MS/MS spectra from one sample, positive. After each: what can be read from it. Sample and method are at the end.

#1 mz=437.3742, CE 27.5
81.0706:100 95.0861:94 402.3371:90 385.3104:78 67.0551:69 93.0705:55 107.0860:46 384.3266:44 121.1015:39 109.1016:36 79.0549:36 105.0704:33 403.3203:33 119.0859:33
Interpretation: Precursor loses H2O + NH3 to 402.3371. Fragments with one fitting formula: 121.1015 C9H13+, 119.0859 C9H11+, 109.1016 C8H13+, 107.0860 C8H11+, 105.0704 C8H9+, 95.0861 C7H11+, 93.0705 C7H9+.

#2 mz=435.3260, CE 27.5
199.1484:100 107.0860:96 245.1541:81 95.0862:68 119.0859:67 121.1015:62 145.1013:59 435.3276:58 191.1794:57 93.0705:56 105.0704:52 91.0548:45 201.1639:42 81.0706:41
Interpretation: Fragments with one fitting formula: 145.1013 C11H13+, 121.1015 C9H13+, 119.0859 C9H11+, 107.0860 C8H11+, 105.0704 C8H9+, 95.0862 C7H11+, 93.0705 C7H9+, 91.0548 C7H7+. Possible markers: 91.0548 (benzyl or tropylium).

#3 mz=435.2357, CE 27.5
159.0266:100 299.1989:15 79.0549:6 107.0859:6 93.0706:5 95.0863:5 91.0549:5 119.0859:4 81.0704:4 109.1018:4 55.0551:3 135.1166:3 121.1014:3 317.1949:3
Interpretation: Formula candidates: C22H36NaO7+ (score 0.26, explains 85%). Fragments with one fitting formula: 107.0859 C8H11+, 93.0706 C7H9+, 79.0549 C6H7+.

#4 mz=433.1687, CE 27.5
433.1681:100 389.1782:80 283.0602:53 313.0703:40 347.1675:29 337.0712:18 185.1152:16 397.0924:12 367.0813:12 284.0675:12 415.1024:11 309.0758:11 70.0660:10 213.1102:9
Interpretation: Not annotated.

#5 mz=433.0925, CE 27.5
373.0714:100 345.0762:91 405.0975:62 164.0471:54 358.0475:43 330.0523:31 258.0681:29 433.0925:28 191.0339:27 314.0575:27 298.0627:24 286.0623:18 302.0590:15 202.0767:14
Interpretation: C24H17O8+; most likely C24H16O8 as [M+H]+. No structure assigned. Confidence 0.80.
Peak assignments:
  164.0471 C9H8O3+•
  191.0339 C10H7O4+
  258.0681 C18H10O2+•
  286.0623 C19H10O3+•
  345.0762 C21H13O5+ (loss of C3H4O3)
  373.0714 C22H13O6+ (loss of C2H4O2)
  405.0975 C23H17O7+ (loss of CO)
  433.0925 C24H17O8+ (precursor)

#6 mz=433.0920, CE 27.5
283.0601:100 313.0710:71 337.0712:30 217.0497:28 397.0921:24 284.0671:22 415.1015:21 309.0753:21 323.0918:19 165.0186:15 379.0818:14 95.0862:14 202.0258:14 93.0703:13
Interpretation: Ion formula probably C24H17O8+. Confidence 0.81.
Peak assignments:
  165.0186 C8H5O4+
  202.0258 C11H6O4+•
  217.0497 C12H9O4+
  283.0601 C16H11O5+
  313.0710 C17H13O6+
  337.0712 C19H13O6+ (loss of C5H4O2)
  379.0818 C21H15O7+ (loss of C3H2O)

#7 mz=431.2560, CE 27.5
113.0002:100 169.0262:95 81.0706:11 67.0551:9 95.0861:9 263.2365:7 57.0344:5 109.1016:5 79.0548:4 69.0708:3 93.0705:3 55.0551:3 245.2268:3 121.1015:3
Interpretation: Formula candidates: C22H40O6P+ (score 0.65, explains 66%); C24H40KO4+ (score 0.17, explains 66%); C27H36NaO3+ (score 0.09, explains 66%). The first would be C22H39O6P as [M+H]+. If C22H40O6P+: fragment formulas: 263.2365 C18H31O+, 169.0262 C4H10O5P+, 113.0002 CH6O4P+, 109.1016 C8H13+, 95.0861 C7H11+, 81.0706 C6H9+, 67.0551 C5H7+, 57.0344 C3H5O+.

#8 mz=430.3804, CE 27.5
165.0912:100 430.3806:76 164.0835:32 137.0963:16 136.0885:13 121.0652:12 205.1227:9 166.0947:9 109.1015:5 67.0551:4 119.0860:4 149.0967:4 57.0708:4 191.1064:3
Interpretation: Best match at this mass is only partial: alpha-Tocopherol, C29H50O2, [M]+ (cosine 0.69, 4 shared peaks). Fragments with one fitting formula: 137.0963 C9H13O+, 121.0652 C8H9O+, 109.1015 C8H13+.

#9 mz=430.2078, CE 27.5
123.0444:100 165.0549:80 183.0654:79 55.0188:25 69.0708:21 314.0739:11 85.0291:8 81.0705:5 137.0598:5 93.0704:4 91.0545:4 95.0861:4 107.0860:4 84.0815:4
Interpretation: Ion formula probably C20H32NO9+. Confidence 0.80.
Peak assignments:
  55.0188 C3H3O+
  69.0708 C5H9+
  81.0705 C6H9+
  84.0815 C5H10N+
  85.0291 C4H5O2+
  91.0545 C7H7+
  93.0704 C7H9+
  95.0861 C7H11+
  107.0860 C8H11+
  123.0444 C7H7O2+
  137.0598 C8H9O2+
  165.0549 C9H9O3+
  183.0654 C9H11O4+

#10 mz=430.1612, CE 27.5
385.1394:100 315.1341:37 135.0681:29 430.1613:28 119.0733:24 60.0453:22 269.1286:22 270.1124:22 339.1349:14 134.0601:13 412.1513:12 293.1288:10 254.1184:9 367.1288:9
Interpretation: Tentatively NC1Cc2ccc(O)c(c2)Oc2ccc(cc2)CC(C(=O)O)NC(=O)C(CO)NC1=O or a related isomer (C21H23N3O7, [M+H]+). Class: Carboxylic acids and derivatives. Confidence 0.52.
Peak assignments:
  60.0453 C2H6NO+
  119.0733 C8H9N+•
  134.0601 C8H8NO+
  135.0681 C8H9NO+•
  254.1184 C16H16NO2+
  269.1286 C16H17N2O2+
  270.1124 C16H16NO3+
  293.1288 C18H17N2O2+
  315.1341 C17H19N2O4+
  339.1349 C19H19N2O4+ (loss of C2H5NO3)
  367.1288 C20H19N2O5+ (loss of CH5NO2)
  385.1394 C20H21N2O6+ (loss of CH3NO)
  412.1513 C21H22N3O6+ (loss of H2O)
  430.1613 C21H24N3O7+ (precursor)
Possible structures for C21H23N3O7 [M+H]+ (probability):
  NC1Cc2ccc(O)c(c2)Oc2ccc(cc2)CC(C(=O)O)NC(=O)C(CO)NC1=O: 0.41
  none of these: 0.59

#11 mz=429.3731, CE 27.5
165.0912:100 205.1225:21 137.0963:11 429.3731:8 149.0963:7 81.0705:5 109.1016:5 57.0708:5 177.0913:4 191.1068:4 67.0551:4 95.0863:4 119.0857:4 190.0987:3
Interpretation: C29H49O2+; most likely C29H48O2 as [M+H]+. No structure assigned. Class: Prenol lipids. Confidence 0.71.
Peak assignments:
  57.0708 C4H9+
  81.0705 C6H9+
  109.1016 C8H13+
  137.0963 C9H13O+
  149.0963 C10H13O+
  165.0912 C10H13O2+
  205.1225 C13H17O2+
  429.3731 C29H49O2+ (precursor)
Possible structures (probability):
  Cc1c(C)c2c(c(C)c1O)CCC(C)(C=CCC(C)CCCC(C)CCCC(C)C)O2 as [M+H]+: 0.15
  Cc1c(C)c2c(c(C)c1O)CCC(C)(CCCC(C)CCCC(C)CCCC(C)(C)O)O2 as [M+H-H2O]+: 0.06
  Cc1c(C)c2c(c(C)c1O)CCC(C)(CCCC(C)CC(O)CC(C)CCCC(C)C)O2 as [M+H-H2O]+: 0.03
  none of these: 0.76

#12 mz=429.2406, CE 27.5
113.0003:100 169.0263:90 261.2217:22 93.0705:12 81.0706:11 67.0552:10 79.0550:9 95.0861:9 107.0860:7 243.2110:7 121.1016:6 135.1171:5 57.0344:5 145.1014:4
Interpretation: Formula candidates: C22H38O6P+ (score 0.60, explains 82%). The first would be C22H37O6P as [M+H]+. If C22H38O6P+: assigned ions: 261.2217 C18H29O+, 243.2110 C18H27+, 169.0263 C4H10O5P+, 145.1014 C11H13+, 135.1171 C10H15+, 121.1016 C9H13+, 113.0003 CH6O4P+, 107.0860 C8H11+, 95.0861 C7H11+, 93.0705 C7H9+, 81.0706 C6H9+, 79.0550 C6H7+, 67.0552 C5H7+, 57.0344 C3H5O+.

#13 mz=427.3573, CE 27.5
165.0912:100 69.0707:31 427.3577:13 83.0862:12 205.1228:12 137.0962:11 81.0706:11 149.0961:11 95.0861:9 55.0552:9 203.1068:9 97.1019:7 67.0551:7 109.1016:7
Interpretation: C29H47O2+; most likely C29H46O2 as [M+H]+. No structure assigned. Class: Prenol lipids. Confidence 0.84.
Peak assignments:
  55.0552 C4H7+
  67.0551 C5H7+
  69.0707 C5H9+
  81.0706 C6H9+
  83.0862 C6H11+
  95.0861 C7H11+
  97.1019 C7H13+
  109.1016 C8H13+
  137.0962 C9H13O+
  149.0961 C10H13O+
  165.0912 C10H13O2+
  203.1068 C13H15O2+
  205.1228 C13H17O2+
  427.3577 C29H47O2+ (precursor)
Possible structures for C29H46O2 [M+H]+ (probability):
  CC(C)=CCCC(C)=CCCC(C)CCCC1(C)CCc2c(C)c(O)c(C)c(C)c2O1: 0.49
  none of these: 0.51

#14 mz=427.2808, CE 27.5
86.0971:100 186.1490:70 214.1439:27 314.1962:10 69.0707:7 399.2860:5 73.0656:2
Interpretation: C22H39N2O6+; most likely C22H38N2O6 as [M+H]+. No structure assigned. Confidence 0.84.
Peak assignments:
  69.0707 C5H9+
  86.0971 C5H12N+
  186.1490 C10H20NO2+
  214.1439 C11H20NO3+
  314.1962 C16H28NO5+
  399.2860 C21H39N2O5+ (loss of CO)
Possible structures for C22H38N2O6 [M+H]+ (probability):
  Angolide, CCC(C)C1N=C(O)C(C(C)C)OC(=O)C(C(C)CC)N=C(O)C(C(C)C)OC1=O: 0.43
  CC(C)C1OC(=O)C(C(C)C)N(C)C(=O)C(C(C)C)OC(=O)C(C(C)C)N(C)C1=O: 0.16
  none of these: 0.41

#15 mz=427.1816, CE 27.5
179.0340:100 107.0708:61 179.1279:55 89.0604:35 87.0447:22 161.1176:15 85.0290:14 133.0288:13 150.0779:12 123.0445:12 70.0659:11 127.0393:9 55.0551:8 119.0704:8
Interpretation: Fragments with one fitting formula: 161.1176 C8H17O3+, 150.0779 C6H8N5+, 127.0393 C6H7O3+, 123.0445 C7H7O2+, 119.0704 C5H11O3+, 107.0708 C4H11O3+, 87.0447 C4H7O2+, 85.0290 C4H5O2+.

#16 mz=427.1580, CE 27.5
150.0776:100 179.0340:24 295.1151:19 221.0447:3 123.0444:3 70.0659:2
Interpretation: C16H23N6O8+; most likely C16H22N6O8 as [M+H]+. No structure assigned. Class: Purine nucleosides. Confidence 0.81.
Peak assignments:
  150.0776 C6H8N5+
  179.0340 C9H7O4+
  295.1151 C11H15N6O4+
Possible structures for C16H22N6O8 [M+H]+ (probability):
  CC(O)C(NC(=O)N(C)c1ncnc2c1ncn2C1OC(CO)C(O)C1O)C(=O)O: 0.51
  none of these: 0.49

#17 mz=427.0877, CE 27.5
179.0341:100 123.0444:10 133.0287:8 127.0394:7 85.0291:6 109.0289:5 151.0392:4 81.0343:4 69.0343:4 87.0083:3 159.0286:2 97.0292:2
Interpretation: Tentatively O=C(O)CC(=O)OCC1OC(Oc2cc3ccc(=O)oc3cc2O)C(O)C(O)C1O or a related isomer (C18H18O12, [M+H]+). Class: Coumarins and derivatives. Confidence 0.53.
Peak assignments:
  81.0343 C5H5O+
  85.0291 C4H5O2+
  109.0289 C6H5O2+
  123.0444 C7H7O2+
  127.0394 C6H7O3+
  133.0287 C8H5O2+
  151.0392 C8H7O3+
  179.0341 C9H7O4+
Possible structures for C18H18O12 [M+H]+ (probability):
  O=C(O)CC(=O)OCC1OC(Oc2cc3ccc(=O)oc3cc2O)C(O)C(O)C1O: 0.16
  O=C(O)CC(=O)OCC1OC(Oc2c(O)ccc3ccc(=O)oc23)C(O)C(O)C1O (in silico): 0.06
  O=C(O)CC(=O)OCC1OC(Oc2ccc3ccc(=O)oc3c2O)C(O)C(O)C1O (in silico): 0.06
  none of these: 0.72

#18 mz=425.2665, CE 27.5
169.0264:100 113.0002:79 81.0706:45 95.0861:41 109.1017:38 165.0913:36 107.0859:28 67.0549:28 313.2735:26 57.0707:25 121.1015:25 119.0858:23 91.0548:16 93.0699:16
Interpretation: Fragments with one fitting formula: 165.0913 C10H13O2+, 121.1015 C9H13+, 119.0858 C9H11+, 109.1017 C8H13+, 107.0859 C8H11+, 95.0861 C7H11+, 93.0699 C7H9+, 91.0548 C7H7+. Possible markers: 91.0548 (benzyl or tropylium).

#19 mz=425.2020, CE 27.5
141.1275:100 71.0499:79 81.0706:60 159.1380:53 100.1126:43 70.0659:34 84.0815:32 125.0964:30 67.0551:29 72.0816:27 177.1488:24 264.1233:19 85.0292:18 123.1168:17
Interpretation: Fragments with one fitting formula: 159.1380 C9H19O2+, 141.1275 C9H17O+, 125.0964 C8H13O+, 123.1168 C9H15+, 100.1126 C6H14N+, 84.0815 C5H10N+. Possible markers: 84.0815 (lysine or pipecolate immonium).

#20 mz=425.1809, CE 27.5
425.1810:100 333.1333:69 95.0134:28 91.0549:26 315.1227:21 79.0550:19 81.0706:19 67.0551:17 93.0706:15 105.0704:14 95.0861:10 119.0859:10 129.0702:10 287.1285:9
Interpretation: C21H29O9+; most likely C21H28O9 as [M+H]+. No structure assigned. Confidence 0.81.
Peak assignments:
  67.0551 C5H7+
  79.0550 C6H7+
  81.0706 C6H9+
  91.0549 C7H7+
  93.0706 C7H9+
  95.0134 C5H3O2+
  95.0861 C7H11+
  105.0704 C8H9+
  119.0859 C9H11+
  129.0702 C10H9+
  287.1285 C17H19O4+
  315.1227 C18H19O5+
  333.1333 C18H21O6+ (loss of C3H8O3)
  425.1810 C21H29O9+ (precursor)

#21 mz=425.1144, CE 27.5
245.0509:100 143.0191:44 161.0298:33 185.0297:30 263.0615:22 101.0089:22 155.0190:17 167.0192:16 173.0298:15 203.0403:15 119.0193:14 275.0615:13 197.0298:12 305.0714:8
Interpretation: Formula candidates: C20H22N2NaO5S+ (score 0.12, explains 95%). Precursor loses C6H10O5 to 263.0615, C6H12O6 to 245.0509, C12H20O10 to 101.0089.

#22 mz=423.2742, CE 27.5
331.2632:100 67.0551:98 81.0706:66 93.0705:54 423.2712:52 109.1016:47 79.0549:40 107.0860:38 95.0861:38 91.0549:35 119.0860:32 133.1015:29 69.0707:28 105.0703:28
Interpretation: Fragments with one fitting formula: 133.1015 C10H13+, 119.0860 C9H11+, 109.1016 C8H13+, 107.0860 C8H11+, 105.0703 C8H9+, 95.0861 C7H11+, 93.0705 C7H9+, 91.0549 C7H7+, 79.0549 C6H7+. Possible markers: 91.0549 (benzyl or tropylium).

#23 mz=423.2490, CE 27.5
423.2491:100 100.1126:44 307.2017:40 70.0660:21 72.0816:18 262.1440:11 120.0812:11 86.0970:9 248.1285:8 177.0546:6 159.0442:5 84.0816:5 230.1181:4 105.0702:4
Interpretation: Fragments with one fitting formula: 120.0812 C8H10N+, 105.0702 C8H9+, 100.1126 C6H14N+, 86.0970 C5H12N+. Possible markers: 120.0812 (phenylalanine immonium), 86.0970 (leucine or isoleucine immonium).

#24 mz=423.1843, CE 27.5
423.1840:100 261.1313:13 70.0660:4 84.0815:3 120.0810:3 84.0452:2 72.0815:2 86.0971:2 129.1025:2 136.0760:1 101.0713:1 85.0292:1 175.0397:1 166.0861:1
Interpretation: Precursor loses C6H10O5 to 261.1313. Fragments with one fitting formula: 136.0760 C8H10NO+, 129.1025 C6H13N2O+, 120.0810 C8H10N+, 101.0713 C4H9N2O+. Possible markers: 120.0810 (phenylalanine immonium).

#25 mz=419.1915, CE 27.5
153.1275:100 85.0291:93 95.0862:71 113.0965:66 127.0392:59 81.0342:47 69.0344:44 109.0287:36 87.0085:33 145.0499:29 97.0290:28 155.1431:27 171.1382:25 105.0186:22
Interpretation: Precursor loses C12H20O10 to 95.0862. Fragments with one fitting formula: 171.1382 C10H19O2+, 155.1431 C10H19O+, 153.1275 C10H17O+, 145.0499 C6H9O4+, 127.0392 C6H7O3+, 113.0965 C7H13O+, 109.0287 C6H5O2+, 105.0186 C3H5O4+, 97.0290 C5H5O2+, 95.0862 C7H11+, 85.0291 C4H5O2+.

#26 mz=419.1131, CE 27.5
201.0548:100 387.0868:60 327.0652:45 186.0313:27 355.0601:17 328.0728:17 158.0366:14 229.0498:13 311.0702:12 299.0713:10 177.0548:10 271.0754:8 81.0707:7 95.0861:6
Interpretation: Ion formula probably C24H19O7+. Confidence 0.61.
Peak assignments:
  81.0707 C6H9+
  158.0366 C10H6O2+•
  177.0548 C10H9O3+
  186.0313 C11H6O3+•
  201.0548 C12H9O3+
  229.0498 C13H9O4+
  271.0754 C19H11O2+
  299.0713 C20H11O3+
  311.0702 C21H11O3+
  327.0652 C21H11O4+ (loss of C3H8O3)
  328.0728 C21H12O4+•
  387.0868 C23H15O6+ (loss of CH4O)

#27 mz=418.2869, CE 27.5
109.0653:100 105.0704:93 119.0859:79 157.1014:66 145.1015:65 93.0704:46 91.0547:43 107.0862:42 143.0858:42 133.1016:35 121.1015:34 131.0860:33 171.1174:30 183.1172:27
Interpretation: Formula candidates: C26H41ClNO+ (score 0.17, explains 92%). Fragments with one fitting formula: 171.1174 C13H15+, 157.1014 C12H13+, 145.1015 C11H13+, 143.0858 C11H11+, 133.1016 C10H13+, 131.0860 C10H11+, 121.1015 C9H13+, 119.0859 C9H11+, 109.0653 C7H9O+, 107.0862 C8H11+, 105.0704 C8H9+, 93.0704 C7H9+, 91.0547 C7H7+. Possible markers: 91.0547 (benzyl or tropylium).

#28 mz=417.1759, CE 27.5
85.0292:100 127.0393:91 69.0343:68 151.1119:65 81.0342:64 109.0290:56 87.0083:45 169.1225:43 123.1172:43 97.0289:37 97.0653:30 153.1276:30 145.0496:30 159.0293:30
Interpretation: Fragments with one fitting formula: 169.1225 C10H17O2+, 159.0293 C6H7O5+, 153.1276 C10H17O+, 151.1119 C10H15O+, 145.0496 C6H9O4+, 127.0393 C6H7O3+, 123.1172 C9H15+, 109.0290 C6H5O2+, 97.0653 C6H9O+, 97.0289 C5H5O2+, 87.0083 C3H3O3+.

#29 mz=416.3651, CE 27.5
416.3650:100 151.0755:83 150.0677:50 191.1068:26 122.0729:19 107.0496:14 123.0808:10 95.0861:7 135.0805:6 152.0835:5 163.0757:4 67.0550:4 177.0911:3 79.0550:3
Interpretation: Fragments with one fitting formula: 135.0805 C9H11O+, 123.0808 C8H11O+, 107.0496 C7H7O+, 95.0861 C7H11+.

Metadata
Species named by the depositors: Ficus carica
Mass spectrometer: Q Exactive
Study: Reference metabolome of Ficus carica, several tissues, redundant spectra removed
